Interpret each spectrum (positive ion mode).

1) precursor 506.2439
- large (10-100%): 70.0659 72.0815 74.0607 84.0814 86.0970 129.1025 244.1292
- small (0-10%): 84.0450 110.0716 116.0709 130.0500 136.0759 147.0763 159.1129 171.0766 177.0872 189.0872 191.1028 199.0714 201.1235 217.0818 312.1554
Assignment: By mass alone: 171.0766 C7H11N2O3+, 159.1129 C7H15N2O2+, 147.0763 C5H11N2O3+, 136.0759 C8H10NO+, 130.0500 C5H8NO3+, 129.1025 C6H13N2O+, 116.0709 C5H10NO2+, 110.0716 C5H8N3+, 86.0970 C5H12N+, 84.0814 C5H10N+, 84.0450 C4H6NO+. Commonly read as 86.0970 (leucine or isoleucine immonium), though other structures fit. tR 7.4 min.

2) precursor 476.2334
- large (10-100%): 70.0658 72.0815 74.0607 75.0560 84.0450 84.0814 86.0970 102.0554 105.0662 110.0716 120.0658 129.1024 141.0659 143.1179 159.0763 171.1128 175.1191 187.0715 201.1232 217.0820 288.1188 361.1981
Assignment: By mass alone: 171.1128 C8H15N2O2+, 159.0763 C6H11N2O3+, 143.1179 C7H15N2O+, 141.0659 C6H9N2O2+, 129.1024 C6H13N2O+, 120.0658 C4H10NO3+, 110.0716 C5H8N3+, 105.0662 C3H9N2O2+, 102.0554 C4H8NO2+, 86.0970 C5H12N+, 84.0814 C5H10N+, 84.0450 C4H6NO+, 75.0560 C2H7N2O+. Commonly read as 110.0716 (histidine immonium), 86.0970 (leucine or isoleucine immonium), 84.0814 (lysine or pipecolate immonium), though other structures fit. tR 7.4 min.

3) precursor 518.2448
- large (10-100%): 70.0658 [C4H8N+] 72.0815 [C4H10N+] 84.0450 [C4H6NO+] 84.0813 [C5H10N+] 86.0970 [C5H12N+] 90.0555 [C3H8NO2+] 102.0554 [C4H8NO2+] 110.0717 [C5H8N3+] 116.0709 [C5H10NO2+] 129.1024 [C6H13N2O+] 143.1179 [C7H15N2O+] 148.0605 [C5H10NO4+] 171.1128 [C8H15N2O2+] 173.0922 [C7H13N2O3+] 185.1649 [C10H21N2O+] 201.0871 [C8H13N2O4+] 213.1597 [C11H21N2O2+] 215.1390 [C10H19N2O3+] 217.1181 [C9H17N2O4+] 300.1552 [C13H22N3O5+]
- small (0-10%): 187.0715 [C7H11N2O4+] 288.1186 [C11H18N3O6+]
Assignment: Tentative composition C21H36N5O10+. tR 7.5 min.

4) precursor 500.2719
- large (10-100%): 70.0658 [C4H8N+] 72.0815 [C4H10N+] 84.0450 [C4H6NO+] 84.0814 [C5H10N+] 86.0970 [C5H12N+] 129.1024 [C6H13N2O+] 173.0921 [C7H13N2O3+] 187.1441 [C9H19N2O2+] 215.1391 [C10H19N2O3+] 217.1182 [C9H17N2O4+]
- small (0-10%): 74.0607 [C3H8NO+] 101.0714 [C4H9N2O+] 110.0716 [C5H8N3+] 116.0709 [C5H10NO2+] 130.0869 [C6H12NO2+] 147.1129 [C6H15N2O2+] 169.1335 [C9H17N2O+] 175.1191 [C6H15N4O2+] 187.1080 [C8H15N2O3+] 197.1284 [C10H17N2O2+] 229.1182 [C10H17N2O4+] 274.1400 [C11H20N3O5+]
Assignment: Tentative composition C22H38N5O8+. tR 7.5 min.

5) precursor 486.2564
- large (10-100%): 70.0659 [C4H8N+] 72.0815 [C4H10N+] 84.0450 [C4H6NO+] 84.0814 [C5H10N+] 86.0970 [C5H12N+] 101.0714 [C4H9N2O+] 110.0716 [C5H8N3+] 117.1025 [C5H13N2O+] 129.1024 [C6H13N2O+] 130.0500 [C5H8NO3+] 147.0765 [C5H11N2O3+] 196.1446 [C10H18N3O+] 228.1343 [C10H18N3O3+] 260.1605 [C11H22N3O4+]
- small (0-10%): 129.0661 [C5H9N2O2+] 187.1077 [C8H15N2O3+] 197.1284 [C10H17N2O2+] 199.1076 [C9H15N2O3+] 203.1025 [C8H15N2O4+] 211.1080 [C10H15N2O3+] 227.1024 [C10H15N2O4+] 341.2186
Assignment: Likely formula C21H35N5O8 ([M+H]+, ion C21H36N5O8+). tR 7.5 min.

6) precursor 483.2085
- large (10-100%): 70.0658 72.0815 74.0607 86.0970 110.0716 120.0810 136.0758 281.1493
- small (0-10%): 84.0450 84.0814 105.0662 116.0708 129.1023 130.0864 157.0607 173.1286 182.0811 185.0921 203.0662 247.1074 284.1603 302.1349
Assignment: By mass alone: 157.0607 C6H9N2O3+, 136.0758 C8H10NO+, 130.0864 C6H12NO2+, 129.1023 C6H13N2O+, 120.0810 C8H10N+, 116.0708 C5H10NO2+, 110.0716 C5H8N3+, 86.0970 C5H12N+, 84.0814 C5H10N+, 84.0450 C4H6NO+, 74.0607 C3H8NO+. Commonly read as 136.0758 (tyrosine immonium), 110.0716 (histidine immonium), 86.0970 (leucine or isoleucine immonium), though other structures fit. tR 7.6 min.

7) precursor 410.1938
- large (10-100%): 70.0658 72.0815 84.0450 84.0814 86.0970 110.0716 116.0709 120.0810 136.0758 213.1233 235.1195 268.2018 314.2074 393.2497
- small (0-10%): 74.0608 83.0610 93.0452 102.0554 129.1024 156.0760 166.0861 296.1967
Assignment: By mass alone: 136.0758 C8H10NO+, 129.1024 C6H13N2O+, 120.0810 C8H10N+, 116.0709 C5H10NO2+, 110.0716 C5H8N3+, 93.0452 C5H5N2+, 86.0970 C5H12N+, 84.0814 C5H10N+, 84.0450 C4H6NO+, 83.0610 C4H7N2+. Commonly read as 120.0810 (phenylalanine immonium), 110.0716 (histidine immonium), 86.0970 (leucine or isoleucine immonium), though other structures fit. tR 7.6 min.

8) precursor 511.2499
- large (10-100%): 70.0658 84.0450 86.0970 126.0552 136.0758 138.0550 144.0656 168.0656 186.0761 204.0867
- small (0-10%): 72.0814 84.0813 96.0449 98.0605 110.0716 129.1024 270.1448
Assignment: By mass alone: 168.0656 C8H10NO3+, 144.0656 C6H10NO3+, 138.0550 C7H8NO2+, 136.0758 C8H10NO+, 126.0552 C6H8NO2+, 110.0716 C5H8N3+, 98.0605 C5H8NO+, 96.0449 C5H6NO+, 86.0970 C5H12N+, 84.0450 C4H6NO+, 72.0814 C4H10N+. Commonly read as 136.0758 (tyrosine immonium), 86.0970 (leucine or isoleucine immonium), though other structures fit. tR 7.6 min.

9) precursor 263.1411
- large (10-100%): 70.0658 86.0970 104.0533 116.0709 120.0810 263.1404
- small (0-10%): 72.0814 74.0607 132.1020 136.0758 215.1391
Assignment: Tentative composition C11H21N2O5+. The selected precursor is its M+2 isotope peak. tR 7.6 min.

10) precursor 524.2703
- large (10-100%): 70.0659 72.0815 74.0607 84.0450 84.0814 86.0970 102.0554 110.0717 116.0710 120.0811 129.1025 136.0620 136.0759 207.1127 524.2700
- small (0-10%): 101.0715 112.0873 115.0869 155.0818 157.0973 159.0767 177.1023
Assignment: By mass alone: 159.0767 C6H11N2O3+, 157.0973 C7H13N2O2+, 155.0818 C7H11N2O2+, 136.0759 C8H10NO+, 136.0620 C5H6N5+, 129.1025 C6H13N2O+, 120.0811 C8H10N+, 116.0710 C5H10NO2+, 115.0869 C5H11N2O+, 112.0873 C5H10N3+, 110.0717 C5H8N3+, 102.0554 C4H8NO2+, 101.0715 C4H9N2O+, 86.0970 C5H12N+, 84.0814 C5H10N+, 84.0450 C4H6NO+, 74.0607 C3H8NO+. Commonly read as 136.0759 (tyrosine immonium), 136.0620 (protonated adenine), 120.0811 (phenylalanine immonium), though other structures fit. tR 7.6 min.

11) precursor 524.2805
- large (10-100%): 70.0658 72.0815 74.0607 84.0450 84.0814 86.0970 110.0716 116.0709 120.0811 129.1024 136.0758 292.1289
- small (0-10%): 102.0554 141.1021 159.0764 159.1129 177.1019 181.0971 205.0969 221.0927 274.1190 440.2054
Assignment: By mass alone: 159.1129 C7H15N2O2+, 159.0764 C6H11N2O3+, 141.1021 C7H13N2O+, 136.0758 C8H10NO+, 129.1024 C6H13N2O+, 120.0811 C8H10N+, 116.0709 C5H10NO2+, 110.0716 C5H8N3+, 102.0554 C4H8NO2+, 86.0970 C5H12N+, 84.0814 C5H10N+, 84.0450 C4H6NO+, 74.0607 C3H8NO+. Commonly read as 136.0758 (tyrosine immonium), 120.0811 (phenylalanine immonium), 110.0716 (histidine immonium), though other structures fit. tR 7.7 min.

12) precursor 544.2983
- large (10-100%): 70.0658 [C4H8N+] 72.0815 [C4H10N+] 86.0970 [C5H12N+] 231.0974 [C9H15N2O5+] 245.1132 [C10H17N2O5+]
- small (0-10%): 71.0691 84.0450 [C4H6NO+] 84.0814 [C5H10N+] 102.0553 [C4H8NO2+] 110.0717 [C5H8N3+] 116.0709 [C5H10NO2+] 120.0811 [C8H10N+] 129.1024 [C6H13N2O+] 169.1337 [C9H17N2O+] 185.0922 [C8H13N2O3+] 197.1285 [C10H17N2O2+] 199.1077 [C9H15N2O3+] 213.0870 [C9H13N2O4+] 227.1026 [C10H15N2O4+] 318.1662 [C13H24N3O6+] 332.1452 [C13H22N3O7+] 544.2995 [C24H42N5O9+ precursor]
Assignment: Likely formula C24H41N5O9 ([M+H]+, ion C24H42N5O9+). tR 7.7 min.

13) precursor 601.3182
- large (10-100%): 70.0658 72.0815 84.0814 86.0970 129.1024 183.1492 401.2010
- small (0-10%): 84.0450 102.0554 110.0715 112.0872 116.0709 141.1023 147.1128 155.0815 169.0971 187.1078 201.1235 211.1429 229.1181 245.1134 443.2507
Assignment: By mass alone: 169.0971 C8H13N2O2+, 155.0815 C7H11N2O2+, 141.1023 C7H13N2O+, 129.1024 C6H13N2O+, 116.0709 C5H10NO2+, 110.0715 C5H8N3+, 102.0554 C4H8NO2+, 86.0970 C5H12N+, 84.0814 C5H10N+, 84.0450 C4H6NO+. Commonly read as 86.0970 (leucine or isoleucine immonium), 84.0814 (lysine or pipecolate immonium), though other structures fit. tR 7.7 min.

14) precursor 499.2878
- large (10-100%): 70.0658 [C4H8N+] 72.0814 [C4H10N+] 83.0609 [C4H7N2+] 84.0449 [C4H6NO+] 86.0969 [C5H12N+] 101.0713 [C4H9N2O+] 116.0708 [C5H10NO2+] 129.1023 [C6H13N2O+] 138.0912 [C8H12NO+] 182.1288 [C9H16N3O+] 183.1127 [C9H15N2O2+] 200.1392 [C9H18N3O2+] 210.1236 [C10H16N3O2+] 211.1076 [C10H15N2O3+] 228.1341 [C10H18N3O3+] 267.1449 285.1556 [C12H21N4O4+] 338.2181 [C15H32NO7+ (loss of C7H7N5)] 339.2026 [C16H27N4O4+ (loss of C6H12N2O3)] 356.2291 [C16H30N5O4+ (loss of C6H9NO3)] 366.2133 [C17H28N5O4+ (loss of C5H11NO3)] 384.2239 [C17H30N5O5+ (loss of C5H9NO2)]
Assignment: Likely formula C22H38N6O7 ([M+H]+, ion C22H39N6O7+). tR 7.7 min.
Chance of each structure for C22H38N6O7 [M+H]+: CC(C)C(NC(=O)C(N)CCC(N)=O)C(=O)NCC(=O)NC(C(=O)N1CCCC1C(=O)O)C(C)C (in silico) 0.12; none of these 0.88

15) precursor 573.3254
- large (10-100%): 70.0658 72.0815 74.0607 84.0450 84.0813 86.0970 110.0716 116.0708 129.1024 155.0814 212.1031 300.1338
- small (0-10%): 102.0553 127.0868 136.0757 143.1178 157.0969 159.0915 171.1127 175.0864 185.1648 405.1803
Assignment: By mass alone: 171.1127 C8H15N2O2+, 159.0915 C10H11N2+, 155.0814 C7H11N2O2+, 143.1178 C7H15N2O+, 136.0757 C8H10NO+, 129.1024 C6H13N2O+, 127.0868 C6H11N2O+, 116.0708 C5H10NO2+, 110.0716 C5H8N3+, 102.0553 C4H8NO2+, 86.0970 C5H12N+, 84.0813 C5H10N+, 84.0450 C4H6NO+, 72.0815 C4H10N+. Commonly read as 86.0970 (leucine or isoleucine immonium), 84.0450 (glutamate or glutamine fragment), though other structures fit. tR 7.7 min.

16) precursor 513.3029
- large (10-100%): 70.0658 [C4H8N+] 72.0814 [C4H10N+] 84.0450 [C4H6NO+] 84.0813 [C5H10N+] 86.0969 [C5H12N+] 110.0716 [C5H8N3+] 129.1024 [C6H13N2O+] 141.1022 [C7H13N2O+] 187.1077 [C8H15N2O3+] 200.1393 [C9H18N3O2+] 228.1342 [C10H18N3O3+] 229.1544 [C11H21N2O3+] 327.2030 [C15H27N4O4+ (loss of C8H14N2O3)]
- small (0-10%): 101.0714 [C4H9N2O+] 116.0708 [C5H10NO2+] 120.0810 [C8H10N+] 136.0757 [C8H10NO+] 155.0815 [C7H11N2O2+] 155.1177 [C8H15N2O+] 156.0764 [C6H10N3O2+] 183.1129 [C9H15N2O2+] 244.1291 [C10H18N3O4+]
Assignment: Tentative composition C23H41N6O7+. This spectrum alone may not be enough to confirm it. tR 7.8 min.

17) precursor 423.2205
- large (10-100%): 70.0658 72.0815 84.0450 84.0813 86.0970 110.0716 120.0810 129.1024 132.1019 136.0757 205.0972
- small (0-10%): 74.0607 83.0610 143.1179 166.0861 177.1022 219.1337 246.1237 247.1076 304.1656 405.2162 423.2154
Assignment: By mass alone: 143.1179 C7H15N2O+, 136.0757 C8H10NO+, 132.1019 C6H14NO2+, 129.1024 C6H13N2O+, 120.0810 C8H10N+, 110.0716 C5H8N3+, 86.0970 C5H12N+, 84.0813 C5H10N+, 84.0450 C4H6NO+, 83.0610 C4H7N2+, 74.0607 C3H8NO+, 72.0815 C4H10N+. Commonly read as 136.0757 (tyrosine immonium), 120.0810 (phenylalanine immonium), 110.0716 (histidine immonium), though other structures fit. tR 7.8 min.

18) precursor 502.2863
- large (10-100%): 70.0658 [C4H8N+] 72.0814 [C4H10N+] 86.0970 [C5H12N+] 215.1390 [C10H19N2O3+] 243.1333 [C9H17N5O3+•] 261.1436
- small (0-10%): 84.0450 [C4H6NO+] 84.0813 [C5H10N+] 87.1002 102.0553 [C4H8NO2+] 110.0715 [C5H8N3+] 130.0500 [C5H8NO3+] 148.0604 [C5H10NO4+] 172.0716 [C6H10N3O3+] 197.1287 [C10H17N2O2+] 285.1557
Assignment: Tentative composition C22H40N5O8+. tR 7.8 min.

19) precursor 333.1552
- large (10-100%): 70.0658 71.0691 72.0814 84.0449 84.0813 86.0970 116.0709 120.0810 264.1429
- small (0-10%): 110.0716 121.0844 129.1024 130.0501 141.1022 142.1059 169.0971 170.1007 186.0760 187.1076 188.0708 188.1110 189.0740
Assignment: By mass alone: 169.0971 C8H13N2O2+, 141.1022 C7H13N2O+, 130.0501 C5H8NO3+, 120.0810 C8H10N+, 116.0709 C5H10NO2+, 110.0716 C5H8N3+, 86.0970 C5H12N+, 84.0813 C5H10N+, 84.0449 C4H6NO+, 72.0814 C4H10N+. Commonly read as 120.0810 (phenylalanine immonium), 86.0970 (leucine or isoleucine immonium), though other structures fit. tR 7.8 min.

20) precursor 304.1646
- large (10-100%): 70.0658 [C4H8N+] 72.0815 [C4H10N+] 86.0970 [C5H12N+] 116.0709 [C5H10NO2+ (loss of C11H12N2O)] 120.0810 [C8H10N+ (loss of C8H12N2O3)] 130.0652 [C9H8N+ (loss of C7H14N2O3)] 132.0809 [C9H10N+ (loss of C7H12N2O3)] 144.0808 [C10H10N+ (loss of C6H12N2O3)] 159.0917 [C10H11N2+ (loss of C6H11NO3)] 170.0601 [C11H8NO+ (loss of C5H14N2O2)] 287.1387 [C16H19N2O3+ (loss of NH3)]
- small (0-10%): 84.0814 [C5H10N+] 98.0605 [C5H8NO+] 110.0715 [C5H8N3+ (loss of C11H14O3)] 160.0757 [C10H10NO+ (loss of C6H12N2O2)] 259.1435 304.1669 [C16H22N3O3+ precursor]
Assignment: [M+H]+ of C16H21N3O3; probably tryptophylvaline, CC(C)C(NC(=O)C(N)Cc1c[nH]c2ccccc12)C(=O)O or a near isomer. Class: Carboxylic acids and derivatives. tR 7.9 min.
Chance of each structure for C16H21N3O3 [M+H]+: tryptophylvaline, CC(C)C(NC(=O)C(N)Cc1c[nH]c2ccccc12)C(=O)O 0.73; none of these 0.27

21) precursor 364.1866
- large (10-100%): 70.0658 [C4H8N+] 120.0810 [C8H10N+] 171.1127 [C8H15N2O2+ (loss of C10H11NO3)] 199.1077 [C9H15N2O3+ (loss of C9H11NO2)] 263.1389 [C14H19N2O3+ (loss of C4H7NO2)] 364.1862 [C18H26N3O5+ precursor]
- small (0-10%): 74.0607 [C3H8NO+] 86.0969 [C5H12N+] 153.1022 [C8H13N2O+] 166.0862 [C9H12NO2+ (loss of C9H14N2O3)]
Assignment: [M+H]+ of C18H25N3O5; probably Thr-Pro-Phe, CC(O)C(N)C(=O)N1CCCC1C(=O)NC(Cc1ccccc1)C(=O)O or a near isomer. Class: Polypeptides. tR 7.9 min.
Chance of each structure for C18H25N3O5 [M+H]+: Thr-Pro-Phe, CC(O)C(N)C(=O)N1CCCC1C(=O)NC(Cc1ccccc1)C(=O)O 0.73; none of these 0.27

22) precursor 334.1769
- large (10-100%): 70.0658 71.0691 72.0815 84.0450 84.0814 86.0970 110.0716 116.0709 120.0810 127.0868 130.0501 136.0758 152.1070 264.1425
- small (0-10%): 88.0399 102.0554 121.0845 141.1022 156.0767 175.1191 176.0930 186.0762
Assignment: By mass alone: 156.0767 C6H10N3O2+, 152.1070 C9H14NO+, 141.1022 C7H13N2O+, 136.0758 C8H10NO+, 130.0501 C5H8NO3+, 127.0868 C6H11N2O+, 120.0810 C8H10N+, 116.0709 C5H10NO2+, 110.0716 C5H8N3+, 102.0554 C4H8NO2+, 88.0399 C3H6NO2+, 86.0970 C5H12N+, 84.0814 C5H10N+, 84.0450 C4H6NO+, 72.0815 C4H10N+. Commonly read as 120.0810 (phenylalanine immonium), 86.0970 (leucine or isoleucine immonium), 84.0814 (lysine or pipecolate immonium), though other structures fit. tR 7.9 min.

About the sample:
Species: Streptomyces clavuligerus
Run details: strain: ATCC 27064
Project: Streptomyces clavuligerus Lab
